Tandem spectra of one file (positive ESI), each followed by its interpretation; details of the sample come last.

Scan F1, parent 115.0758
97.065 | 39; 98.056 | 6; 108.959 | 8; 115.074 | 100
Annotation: Ion C6H11O2+, likely [M+H]+ of C6H10O2; structure open. Observed at 1.5 min.
Peak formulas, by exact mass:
  97.065 = C6H9O+
  115.074 = C6H11O2+ precursor

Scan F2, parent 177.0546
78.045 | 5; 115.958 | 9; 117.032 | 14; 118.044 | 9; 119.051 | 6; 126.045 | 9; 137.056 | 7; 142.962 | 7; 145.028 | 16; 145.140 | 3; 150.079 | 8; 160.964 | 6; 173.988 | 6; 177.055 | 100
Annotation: Ion C10H9O3+, likely [M+H]+ of C10H8O3; structure open. Observed at 1.5 min.

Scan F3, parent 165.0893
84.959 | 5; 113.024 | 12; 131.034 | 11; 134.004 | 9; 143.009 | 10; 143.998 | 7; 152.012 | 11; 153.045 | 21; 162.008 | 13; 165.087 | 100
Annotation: Ion formula probably C8H14NaO2+. This ion alone may not settle the call. Observed at 1.8 min.

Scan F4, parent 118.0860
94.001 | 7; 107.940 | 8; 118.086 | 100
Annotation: Ion formula probably C5H12NO2+. A better scan would help confirm this. Observed at 9.5 min.

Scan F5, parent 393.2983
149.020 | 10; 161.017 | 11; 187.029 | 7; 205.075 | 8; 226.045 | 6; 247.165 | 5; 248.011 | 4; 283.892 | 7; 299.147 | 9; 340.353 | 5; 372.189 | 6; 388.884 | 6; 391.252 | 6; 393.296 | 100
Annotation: Composition C22H42NaO4+; not identified further. This ion alone may not settle the call. Observed at 11.5 min.

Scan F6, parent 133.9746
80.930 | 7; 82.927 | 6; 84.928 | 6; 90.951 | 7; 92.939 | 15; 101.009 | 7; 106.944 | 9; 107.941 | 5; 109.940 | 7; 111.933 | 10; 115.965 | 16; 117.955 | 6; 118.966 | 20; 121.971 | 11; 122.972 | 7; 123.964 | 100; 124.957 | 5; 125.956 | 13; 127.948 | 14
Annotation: Likely inorganic or metal-containing ion. A better scan would help confirm this. Observed at 14.7 min.

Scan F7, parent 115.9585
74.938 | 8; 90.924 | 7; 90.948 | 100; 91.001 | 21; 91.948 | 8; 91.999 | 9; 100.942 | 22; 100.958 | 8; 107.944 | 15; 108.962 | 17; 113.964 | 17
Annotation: Likely inorganic or metal-containing ion. Observed at 15.0 min.

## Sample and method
Species: Citrus sinensis
Instrument: maXis 4G
Study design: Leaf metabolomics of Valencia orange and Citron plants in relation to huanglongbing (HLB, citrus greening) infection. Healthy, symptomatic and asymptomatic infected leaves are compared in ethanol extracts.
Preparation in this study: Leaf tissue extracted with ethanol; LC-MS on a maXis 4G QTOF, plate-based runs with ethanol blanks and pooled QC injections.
Sample metadata: strain: Valencia orange; extract: ethanol; material: leaf
Study: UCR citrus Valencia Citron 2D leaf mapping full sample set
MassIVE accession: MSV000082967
